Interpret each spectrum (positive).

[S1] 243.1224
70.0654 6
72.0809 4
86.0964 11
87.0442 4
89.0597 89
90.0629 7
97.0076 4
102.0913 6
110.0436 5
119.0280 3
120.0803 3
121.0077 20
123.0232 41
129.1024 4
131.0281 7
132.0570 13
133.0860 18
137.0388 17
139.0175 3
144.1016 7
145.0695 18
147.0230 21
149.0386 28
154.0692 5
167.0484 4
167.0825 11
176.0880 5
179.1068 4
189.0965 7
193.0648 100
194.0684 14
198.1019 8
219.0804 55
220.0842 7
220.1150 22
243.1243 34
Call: Fragments with one fitting formula: 89.0597 C4H9O2+, 86.0964 C5H12N+, 70.0654 C4H8N+. Formula: undetermined. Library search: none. Elutes at 2.7 min.

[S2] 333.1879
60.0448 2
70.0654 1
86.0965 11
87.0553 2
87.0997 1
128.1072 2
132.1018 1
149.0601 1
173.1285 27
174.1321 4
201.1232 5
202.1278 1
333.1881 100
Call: Fragments with one fitting formula: 128.1072 C7H14NO+, 87.0553 C3H7N2O+, 86.0965 C5H12N+, 60.0448 C2H6NO+. Ranked ion formulas (unconfirmed): C12H25N6O5+ 0.22. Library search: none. Elutes at 2.7 min.

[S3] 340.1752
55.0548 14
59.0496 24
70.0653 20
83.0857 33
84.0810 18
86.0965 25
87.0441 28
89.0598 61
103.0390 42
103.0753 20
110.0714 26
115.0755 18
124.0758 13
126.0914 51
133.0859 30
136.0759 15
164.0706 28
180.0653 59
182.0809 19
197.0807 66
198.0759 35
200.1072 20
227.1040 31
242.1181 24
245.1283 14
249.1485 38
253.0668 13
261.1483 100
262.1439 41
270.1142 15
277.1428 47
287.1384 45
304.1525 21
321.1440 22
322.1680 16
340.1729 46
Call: Tentative composition C17H26NO6+. Elutes at 2.6 min.
Peaks: 340.1729: precursor; 277.1428: C16H21O4+; 262.1439: C15H20NO3+; 261.1483: C16H21O3+; 249.1485: C15H21O3+; 242.1181: C15H16NO2+; 198.0759: C9H12NO4+; 197.0807: C10H13O4+; 182.0809: C9H12NO3+; 180.0653: C9H10NO3+; 164.0706: C9H10NO2+; 136.0759: C8H10NO+; 126.0914: C7H12NO+; 124.0758: C7H10NO+; 115.0755: C6H11O2+; 103.0753: C5H11O2+; 103.0390: C4H7O3+; 89.0598: C4H9O2+; 87.0441: C4H7O2+; 86.0965: C5H12N+; 84.0810: C5H10N+; 83.0857: C6H11+; 70.0653: C4H8N+; 59.0496: C3H7O+; 55.0548: C4H7+

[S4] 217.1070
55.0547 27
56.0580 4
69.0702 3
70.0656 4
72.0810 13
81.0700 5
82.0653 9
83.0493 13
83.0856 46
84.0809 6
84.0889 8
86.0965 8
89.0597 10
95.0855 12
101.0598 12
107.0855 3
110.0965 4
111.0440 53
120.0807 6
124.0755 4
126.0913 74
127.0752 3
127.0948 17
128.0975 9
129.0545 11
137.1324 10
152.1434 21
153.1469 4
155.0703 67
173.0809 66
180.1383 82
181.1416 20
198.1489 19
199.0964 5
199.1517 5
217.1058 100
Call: Ion formula C10H17O5+; adduct and structure open. A better scan would help confirm this. Elutes at 2.7 min.
Peaks: 217.1058: precursor; 199.0964: C10H15O4+; 173.0809: C8H13O4+; 155.0703: C8H11O3+; 129.0545: C6H9O3+; 111.0440: C6H7O2+; 101.0598: C5H9O2+; 95.0855: C7H11+; 89.0597: C4H9O2+; 83.0856: C6H11+; 83.0493: C5H7O+; 81.0700: C6H9+; 55.0547: C4H7+
Possible structures (probability): Lactone G (AA-DEG), O=C1CCCCC(=O)OCCOCCO1 as [M+H]+: 0.30; bis(2-hydroxyethyl) hexanedioate, O=C(CCCCC(=O)OCCO)OCCO as [M+H-H2O]+: 0.09; 6-[2-(2-hydroxyethoxy)ethoxy]-6-oxohexanoic acid, O=C(O)CCCCC(=O)OCCOCCO as [M+H-H2O]+: 0.08; other: 0.53

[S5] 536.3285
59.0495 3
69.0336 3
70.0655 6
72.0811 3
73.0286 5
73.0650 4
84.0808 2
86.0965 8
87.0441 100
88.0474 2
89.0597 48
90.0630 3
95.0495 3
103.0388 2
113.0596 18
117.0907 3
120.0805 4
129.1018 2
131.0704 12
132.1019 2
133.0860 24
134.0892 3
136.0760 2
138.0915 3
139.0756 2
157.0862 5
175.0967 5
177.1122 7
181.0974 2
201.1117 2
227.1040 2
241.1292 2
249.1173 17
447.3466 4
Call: Likely formula C22H46O13 ([M+NH4]+, ion C22H50NO13+). Elutes at 2.7 min.
Peaks: 177.1122: C8H17O4+; 175.0967: C8H15O4+; 157.0862: C8H13O3+; 131.0704: C6H11O3+; 113.0596: C6H9O2+; 89.0597: C4H9O2+; 87.0441: C4H7O2+; 73.0650: C4H9O+; 73.0286: C3H5O2+

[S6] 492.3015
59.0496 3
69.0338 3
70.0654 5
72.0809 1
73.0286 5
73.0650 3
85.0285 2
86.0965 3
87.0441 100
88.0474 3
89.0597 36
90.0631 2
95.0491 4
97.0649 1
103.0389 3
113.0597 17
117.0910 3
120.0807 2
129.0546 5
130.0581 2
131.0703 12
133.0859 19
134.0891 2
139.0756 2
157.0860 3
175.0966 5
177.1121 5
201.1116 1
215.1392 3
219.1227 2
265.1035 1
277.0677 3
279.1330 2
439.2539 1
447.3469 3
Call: Tentatively OCCOCCOCCOCCOCCOOCCOCCOCCOCCOCCO or a related isomer (C20H42O12, [M+NH4]+). Likely class: Organooxygen compounds. Elutes at 2.7 min.
Peaks: 177.1121: C8H17O4+; 175.0966: C8H15O4+; 131.0703: C6H11O3+; 129.0546: C6H9O3+; 113.0597: C6H9O2+; 89.0597: C4H9O2+; 87.0441: C4H7O2+; 73.0286: C3H5O2+
Possible structures for C20H42O12 [M+NH4]+ (probability): OCCOCCOCCOCCOCCOOCCOCCOCCOCCOCCO: 0.20; other: 0.80

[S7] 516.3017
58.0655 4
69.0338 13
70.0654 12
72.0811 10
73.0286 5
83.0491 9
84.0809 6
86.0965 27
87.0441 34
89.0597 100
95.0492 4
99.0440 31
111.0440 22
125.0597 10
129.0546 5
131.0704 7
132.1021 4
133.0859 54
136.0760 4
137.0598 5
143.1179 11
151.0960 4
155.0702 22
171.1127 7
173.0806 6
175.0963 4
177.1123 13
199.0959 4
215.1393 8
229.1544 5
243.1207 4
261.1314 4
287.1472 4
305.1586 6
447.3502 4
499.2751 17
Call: Tentative composition C22H46NO12+. Elutes at 2.7 min.
Peaks: 499.2751: C22H43O12+; 177.1123: C8H17O4+; 173.0806: C8H13O4+; 155.0702: C8H11O3+; 137.0598: C8H9O2+; 131.0704: C6H11O3+; 129.0546: C6H9O3+; 125.0597: C7H9O2+; 111.0440: C6H7O2+; 99.0440: C5H7O2+; 89.0597: C4H9O2+; 87.0441: C4H7O2+; 83.0491: C5H7O+; 73.0286: C3H5O2+; 69.0338: C4H5O+

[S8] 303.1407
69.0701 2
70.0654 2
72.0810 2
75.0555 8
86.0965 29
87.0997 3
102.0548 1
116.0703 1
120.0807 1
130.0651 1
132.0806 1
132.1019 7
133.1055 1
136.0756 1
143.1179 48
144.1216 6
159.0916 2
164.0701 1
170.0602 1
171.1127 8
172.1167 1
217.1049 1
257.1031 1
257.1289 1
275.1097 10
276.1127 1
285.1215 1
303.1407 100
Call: Neutral losses: C2H4 to 275.1097. Fragments with one fitting formula: 86.0965 C5H12N+, 75.0555 C2H7N2O+. Ranked ion formulas (unconfirmed): C10H19N6O5+ 0.17. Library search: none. Elutes at 2.6 min.

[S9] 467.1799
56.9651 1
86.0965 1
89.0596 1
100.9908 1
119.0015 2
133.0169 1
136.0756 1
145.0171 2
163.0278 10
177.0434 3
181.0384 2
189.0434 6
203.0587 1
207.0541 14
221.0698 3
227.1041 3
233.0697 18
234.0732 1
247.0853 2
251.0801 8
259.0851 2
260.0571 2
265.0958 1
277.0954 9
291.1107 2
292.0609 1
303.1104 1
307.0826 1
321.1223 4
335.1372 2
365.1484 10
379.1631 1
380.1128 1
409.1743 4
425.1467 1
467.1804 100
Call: Neutral losses: C6H10O4 to 321.1223. Fragments with one fitting formula: 89.0596 C4H9O2+, 86.0965 C5H12N+. Ranked ion formulas (unconfirmed): C21H33NaO8P+ 0.43. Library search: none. Elutes at 2.6 min.

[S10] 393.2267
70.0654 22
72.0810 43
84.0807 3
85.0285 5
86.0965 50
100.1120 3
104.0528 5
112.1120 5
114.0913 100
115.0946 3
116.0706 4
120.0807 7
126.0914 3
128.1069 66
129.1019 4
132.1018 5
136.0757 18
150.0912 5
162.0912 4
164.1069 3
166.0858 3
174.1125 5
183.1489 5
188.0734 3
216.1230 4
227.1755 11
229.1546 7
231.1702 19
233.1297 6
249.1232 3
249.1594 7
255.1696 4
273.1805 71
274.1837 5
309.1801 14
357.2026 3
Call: Fragments with one fitting formula: 120.0807 C8H10N+, 112.1120 C7H14N+, 86.0965 C5H12N+, 85.0285 C4H5O2+, 72.0810 C4H10N+, 70.0654 C4H8N+. Formula: undetermined. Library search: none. Elutes at 2.7 min.

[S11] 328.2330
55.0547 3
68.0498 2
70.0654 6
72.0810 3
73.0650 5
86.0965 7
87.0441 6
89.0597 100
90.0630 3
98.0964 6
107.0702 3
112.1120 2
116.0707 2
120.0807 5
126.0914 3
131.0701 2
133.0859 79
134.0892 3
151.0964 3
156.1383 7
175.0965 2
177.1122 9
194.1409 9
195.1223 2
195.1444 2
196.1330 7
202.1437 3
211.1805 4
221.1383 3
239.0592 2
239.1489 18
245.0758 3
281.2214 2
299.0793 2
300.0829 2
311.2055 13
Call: Likely formula C14H30O7 ([M+NH4]+, ion C14H34NO7+). Elutes at 2.7 min.
Peaks: 311.2055: C14H31O7+; 239.1489: C10H23O6+; 196.1330: C11H18NO2+; 177.1122: C8H17O4+; 156.1383: C9H18NO+; 89.0597: C4H9O2+; 87.0441: C4H7O2+; 73.0650: C4H9O+
Possible structures for C14H30O7 [M+NH4]+ (probability): CCOCCOCCOCCOCCOCCOCCO: 0.48; CCC(O)COCCOCCOCCOCCOCCO: 0.03; other: 0.49

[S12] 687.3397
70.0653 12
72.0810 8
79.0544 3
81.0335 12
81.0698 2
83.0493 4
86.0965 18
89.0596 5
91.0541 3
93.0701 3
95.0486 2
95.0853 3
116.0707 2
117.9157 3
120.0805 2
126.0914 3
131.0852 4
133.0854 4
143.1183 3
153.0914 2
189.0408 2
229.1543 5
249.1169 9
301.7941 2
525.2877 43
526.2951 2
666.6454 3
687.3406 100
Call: Neutral losses: C6H10O5 to 525.2877. Fragments with one fitting formula: 143.1183 C7H15N2O+, 131.0852 C10H11+, 126.0914 C7H12NO+, 120.0805 C8H10N+, 116.0707 C5H10NO2+, 95.0853 C7H11+, 93.0701 C7H9+, 91.0541 C7H7+, 89.0596 C4H9O2+, 86.0965 C5H12N+, 83.0493 C5H7O+, 79.0544 C6H7+, 72.0810 C4H10N+, 70.0653 C4H8N+. Ranked ion formulas (unconfirmed): C39H51N4O3S2+ 0.24. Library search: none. Elutes at 2.7 min.

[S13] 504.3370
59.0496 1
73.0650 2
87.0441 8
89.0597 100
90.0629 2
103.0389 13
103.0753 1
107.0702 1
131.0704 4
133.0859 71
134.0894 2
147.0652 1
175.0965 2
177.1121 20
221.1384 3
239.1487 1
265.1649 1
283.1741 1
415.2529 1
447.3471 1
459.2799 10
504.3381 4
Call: Tentatively CCOCCOCCOCCOCCOCCOCCOCCOCCOCCOCCO (C22H46O11, [M+NH4]+). Elutes at 2.7 min.
Peaks: 504.3381: precursor; 459.2799: C20H43O11+; 177.1121: C8H17O4+; 103.0389: C4H7O3+; 89.0597: C4H9O2+; 87.0441: C4H7O2+
Possible structures for C22H46O11 [M+NH4]+ (probability): CCOCCOCCOCCOCCOCCOCCOCCOCCOCCOCCO: 0.64; OCCOCCOCCOCCOCCCCOCCOCCOCCOCCOCCO: 0.03; other: 0.33

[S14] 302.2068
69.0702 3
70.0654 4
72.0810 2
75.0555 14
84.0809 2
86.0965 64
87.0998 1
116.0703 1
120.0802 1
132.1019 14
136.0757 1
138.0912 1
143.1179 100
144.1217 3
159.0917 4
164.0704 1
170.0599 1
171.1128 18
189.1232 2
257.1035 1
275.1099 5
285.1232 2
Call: Tentatively Gly-Leu-Ile, CCC(C)C(NC(=O)C(CC(C)C)NC(=O)CN)C(=O)O or a related isomer (C14H27N3O4, [M+H]+). Elutes at 2.7 min.
Peaks: 171.1128: C8H15N2O2+; 143.1179: C7H15N2O+; 132.1019: C6H14NO2+; 86.0965: C5H12N+; 75.0555: C2H7N2O+; 70.0654: C4H8N+
Possible structures for C14H27N3O4 [M+H]+ (probability): Gly-Ile-Ile, CCC(C)C(NC(=O)C(NC(=O)CN)C(C)CC)C(=O)O: 0.17; Gly-Leu-Ile, CCC(C)C(NC(=O)C(CC(C)C)NC(=O)CN)C(=O)O: 0.05; Gly-Ile-Leu, CCC(C)C(NC(=O)CN)C(=O)NC(CC(C)C)C(=O)O: 0.04; other: 0.74

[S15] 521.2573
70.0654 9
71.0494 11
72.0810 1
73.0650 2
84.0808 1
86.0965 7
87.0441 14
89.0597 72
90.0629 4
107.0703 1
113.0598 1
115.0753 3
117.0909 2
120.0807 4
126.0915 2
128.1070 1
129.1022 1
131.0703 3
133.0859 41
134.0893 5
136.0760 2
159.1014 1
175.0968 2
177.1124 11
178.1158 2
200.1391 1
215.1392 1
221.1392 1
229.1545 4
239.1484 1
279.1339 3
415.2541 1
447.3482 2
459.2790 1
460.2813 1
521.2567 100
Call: Fragments with one fitting formula: 120.0807 C8H10N+, 89.0597 C4H9O2+, 87.0441 C4H7O2+, 86.0965 C5H12N+, 71.0494 C4H7O+, 70.0654 C4H8N+. Formula: undetermined. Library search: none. Elutes at 2.7 min.

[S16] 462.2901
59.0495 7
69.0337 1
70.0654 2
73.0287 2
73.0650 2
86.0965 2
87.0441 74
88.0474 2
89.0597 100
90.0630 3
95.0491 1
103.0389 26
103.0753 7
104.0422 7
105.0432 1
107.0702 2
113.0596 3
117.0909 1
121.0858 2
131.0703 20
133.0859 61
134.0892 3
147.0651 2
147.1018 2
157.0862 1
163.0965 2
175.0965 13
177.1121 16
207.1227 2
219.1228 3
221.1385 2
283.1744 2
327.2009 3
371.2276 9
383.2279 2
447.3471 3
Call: Tentatively OCCOCCOCCOCCOCCOCCOCCOCCOCCOCO or a related isomer (C19H40O11, [M+NH4]+). Elutes at 2.7 min.
Peaks: 371.2276: C16H35O9+; 177.1121: C8H17O4+; 175.0965: C8H15O4+; 131.0703: C6H11O3+; 103.0753: C5H11O2+; 103.0389: C4H7O3+; 89.0597: C4H9O2+; 87.0441: C4H7O2+; 59.0495: C3H7O+

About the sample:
Sample origin: Homo sapiens
Acquired on: Q Exactive
Study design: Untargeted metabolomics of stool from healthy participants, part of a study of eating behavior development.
Method: C18 RP-UHPLC, Q Exactive, positive mode
Extract: ethanol-water (9:1)
Material: stool
Clinical group: healthy
Title: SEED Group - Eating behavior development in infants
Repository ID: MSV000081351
